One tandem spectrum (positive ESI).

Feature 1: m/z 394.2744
232.1706 100 C15H22NO+
133.0647 25 C9H9O+
150.0895 19
233.1791 19 C15H23NO+•
135.0812 10 C9H11O+
169.0593 10
373.2557 9
151.1587 9
260.9141 9
107.0517 9
151.0596 8
151.0787 8
182.1662 8
214.1547 7
202.2224 7
134.0688 7
234.1773 7
186.9016 6
158.9287 6
279.1582 5
170.9214 5
191.0654 5
163.0652 4
212.9170 4
356.9417 4
215.2276 4
328.0002 3
Annotation?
Best ion formula, uncertain: C26H36NO2+. (p = 0.60). Elutes at 291 s.

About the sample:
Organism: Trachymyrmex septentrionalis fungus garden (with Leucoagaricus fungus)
Mass spectrometer: maXis
Material: fungus garden
Health: healthy
Latitude and longitude as deposited: 33.08 N, 81.77 W
Method: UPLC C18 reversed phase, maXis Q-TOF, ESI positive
Setting: Georgia (colony collection site)
Extract: dichloromethane-methanol 2:1
Title: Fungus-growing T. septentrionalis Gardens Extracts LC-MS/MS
Tags: Trachymyrmex septentrionalis
